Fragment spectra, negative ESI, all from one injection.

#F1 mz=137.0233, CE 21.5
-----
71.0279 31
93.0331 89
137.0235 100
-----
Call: Likely inorganic or metal-containing ion. A better scan would help confirm this. Confidence 0.78. It comes off at 129 s.

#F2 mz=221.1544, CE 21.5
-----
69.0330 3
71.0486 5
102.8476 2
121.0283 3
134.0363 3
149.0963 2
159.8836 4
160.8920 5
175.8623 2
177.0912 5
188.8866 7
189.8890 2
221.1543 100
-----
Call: Likely inorganic or metal-containing ion. A better scan would help confirm this. Confidence 0.78. It comes off at 127 s.

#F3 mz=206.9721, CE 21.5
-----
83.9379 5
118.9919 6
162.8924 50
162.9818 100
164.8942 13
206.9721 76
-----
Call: Likely inorganic or metal-containing ion. A better scan would help confirm this. Confidence 0.78. It comes off at 126 s.

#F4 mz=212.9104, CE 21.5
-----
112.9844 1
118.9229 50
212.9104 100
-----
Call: Likely inorganic or metal-containing ion. Confidence 0.80. It comes off at 124 s.

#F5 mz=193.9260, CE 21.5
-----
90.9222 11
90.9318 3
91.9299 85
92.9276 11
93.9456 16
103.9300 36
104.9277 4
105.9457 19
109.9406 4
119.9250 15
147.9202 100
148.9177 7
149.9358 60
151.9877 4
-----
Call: Likely inorganic or metal-containing ion. Confidence 0.80. It comes off at 125 s.

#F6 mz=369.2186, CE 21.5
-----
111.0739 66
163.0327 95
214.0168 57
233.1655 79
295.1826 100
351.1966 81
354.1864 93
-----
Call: Best ion formula, uncertain: C22H29N2O3-. A better scan would help confirm this. It comes off at 128 s.

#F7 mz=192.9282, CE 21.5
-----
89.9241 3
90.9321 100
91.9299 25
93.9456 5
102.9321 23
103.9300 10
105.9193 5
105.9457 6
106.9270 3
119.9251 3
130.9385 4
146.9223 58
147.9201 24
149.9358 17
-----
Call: Likely inorganic or metal-containing ion. Confidence 0.80. It comes off at 130 s.

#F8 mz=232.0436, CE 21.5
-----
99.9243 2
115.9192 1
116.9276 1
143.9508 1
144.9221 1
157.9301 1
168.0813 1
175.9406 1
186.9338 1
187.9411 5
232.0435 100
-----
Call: Likely inorganic or metal-containing ion. Confidence 0.80. It comes off at 127 s.

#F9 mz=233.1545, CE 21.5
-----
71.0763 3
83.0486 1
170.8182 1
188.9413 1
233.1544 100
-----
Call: Best ion formula, uncertain: C15H21O2-. May be an in-source fragment. It comes off at 127 s.

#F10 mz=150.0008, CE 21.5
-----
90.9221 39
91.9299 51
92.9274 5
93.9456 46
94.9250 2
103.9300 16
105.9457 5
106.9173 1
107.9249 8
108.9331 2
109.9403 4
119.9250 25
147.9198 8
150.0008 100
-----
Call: Likely inorganic or metal-containing ion. Confidence 0.80. The spectrum may be mixed. It comes off at 127 s.

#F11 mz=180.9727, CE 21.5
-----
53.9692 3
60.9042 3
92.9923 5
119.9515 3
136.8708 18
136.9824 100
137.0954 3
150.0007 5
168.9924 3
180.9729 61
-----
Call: Likely inorganic or metal-containing ion. Confidence 0.80. It comes off at 126 s.

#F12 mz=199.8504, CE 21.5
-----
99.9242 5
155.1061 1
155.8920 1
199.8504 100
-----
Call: Likely inorganic or metal-containing ion. A better scan would help confirm this. Confidence 0.78. It comes off at 124 s.

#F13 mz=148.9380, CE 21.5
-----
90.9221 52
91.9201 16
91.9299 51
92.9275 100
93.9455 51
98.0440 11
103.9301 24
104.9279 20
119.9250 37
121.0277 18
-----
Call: Likely inorganic or metal-containing ion. Confidence 0.80. The spectrum may be mixed. It comes off at 128 s.

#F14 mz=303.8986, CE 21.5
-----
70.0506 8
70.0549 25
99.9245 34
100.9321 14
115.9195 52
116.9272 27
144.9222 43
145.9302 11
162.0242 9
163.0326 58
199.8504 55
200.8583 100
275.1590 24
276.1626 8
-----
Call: Likely inorganic or metal-containing ion. Confidence 0.80. It comes off at 127 s.

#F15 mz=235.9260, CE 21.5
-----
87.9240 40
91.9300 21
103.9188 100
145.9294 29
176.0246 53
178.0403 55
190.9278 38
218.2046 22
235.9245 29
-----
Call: Likely inorganic or metal-containing ion. Confidence 0.80. It comes off at 128 s.

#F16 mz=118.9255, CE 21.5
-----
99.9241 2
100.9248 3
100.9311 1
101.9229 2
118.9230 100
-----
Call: Likely inorganic or metal-containing ion. Confidence 0.80. It comes off at 127 s.

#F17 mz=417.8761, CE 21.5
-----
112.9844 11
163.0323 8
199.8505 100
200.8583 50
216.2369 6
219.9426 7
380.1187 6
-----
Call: Likely inorganic or metal-containing ion. Confidence 0.80. It comes off at 126 s.

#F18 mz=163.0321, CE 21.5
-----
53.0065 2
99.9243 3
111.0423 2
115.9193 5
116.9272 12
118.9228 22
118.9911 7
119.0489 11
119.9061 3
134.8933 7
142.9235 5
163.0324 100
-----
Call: Likely inorganic or metal-containing ion. Confidence 0.80. The spectrum may be mixed. It comes off at 127 s.

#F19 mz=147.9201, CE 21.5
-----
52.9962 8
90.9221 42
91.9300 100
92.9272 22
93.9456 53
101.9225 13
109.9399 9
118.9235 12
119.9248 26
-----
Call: Likely inorganic or metal-containing ion. Confidence 0.80. It comes off at 124 s.

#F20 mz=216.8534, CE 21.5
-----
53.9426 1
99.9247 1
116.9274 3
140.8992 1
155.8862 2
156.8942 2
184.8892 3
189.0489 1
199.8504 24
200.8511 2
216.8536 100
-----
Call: Likely inorganic or metal-containing ion. Confidence 0.80. It comes off at 128 s.

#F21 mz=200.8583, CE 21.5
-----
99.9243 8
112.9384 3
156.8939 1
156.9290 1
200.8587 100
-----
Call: Likely inorganic or metal-containing ion. Confidence 0.80. It comes off at 124 s.

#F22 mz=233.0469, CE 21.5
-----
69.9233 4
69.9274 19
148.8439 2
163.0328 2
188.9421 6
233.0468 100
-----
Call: Likely inorganic or metal-containing ion. Confidence 0.65. The spectrum may be mixed. It comes off at 124 s.

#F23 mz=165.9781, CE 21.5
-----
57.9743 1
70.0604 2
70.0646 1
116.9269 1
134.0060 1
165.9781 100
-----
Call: Likely inorganic or metal-containing ion. A better scan would help confirm this. Confidence 0.78. It comes off at 127 s.

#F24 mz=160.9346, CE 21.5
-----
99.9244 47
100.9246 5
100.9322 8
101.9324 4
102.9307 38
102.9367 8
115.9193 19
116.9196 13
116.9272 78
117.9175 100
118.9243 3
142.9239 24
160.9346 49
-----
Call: Likely inorganic or metal-containing ion. Confidence 0.80. The spectrum may be mixed. It comes off at 127 s.

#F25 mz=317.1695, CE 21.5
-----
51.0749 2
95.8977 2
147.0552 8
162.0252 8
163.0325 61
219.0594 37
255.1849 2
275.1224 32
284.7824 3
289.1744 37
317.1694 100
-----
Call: Precursor loses CO to 289.1744, C3H6 to 275.1224. Formula: undetermined. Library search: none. It comes off at 126 s.

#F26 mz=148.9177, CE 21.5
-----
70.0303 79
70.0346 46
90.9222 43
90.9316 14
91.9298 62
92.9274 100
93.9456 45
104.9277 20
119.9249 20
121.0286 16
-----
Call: Likely inorganic or metal-containing ion. Confidence 0.80. It comes off at 128 s.

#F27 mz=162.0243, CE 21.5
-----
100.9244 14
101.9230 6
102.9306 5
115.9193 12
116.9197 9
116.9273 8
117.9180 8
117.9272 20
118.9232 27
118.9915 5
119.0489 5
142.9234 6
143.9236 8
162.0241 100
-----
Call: Likely inorganic or metal-containing ion. Confidence 0.80. It comes off at 129 s.

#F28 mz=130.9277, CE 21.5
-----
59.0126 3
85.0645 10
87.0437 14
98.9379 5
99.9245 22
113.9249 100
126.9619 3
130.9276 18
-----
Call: Likely inorganic or metal-containing ion. Confidence 0.80. It comes off at 124 s.

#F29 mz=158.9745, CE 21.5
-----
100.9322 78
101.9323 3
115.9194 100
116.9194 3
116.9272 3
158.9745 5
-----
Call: Likely inorganic or metal-containing ion. Confidence 0.80. It comes off at 123 s.

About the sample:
Species: Solanum lycopersicum
Mass spectrometer: Thermo Q Exactive Plus Orbitrap
This injection: treatment: control (no waterlogging); extract: isopropanol/chloroform/methanol lipid extraction; strain: Moneymaker; material: roots; method: C30 reversed phase, negative mode; chromatography: Reversed phase; Thermo Accucore C30 (150 x 2.1mm,2.6um)
Dataset: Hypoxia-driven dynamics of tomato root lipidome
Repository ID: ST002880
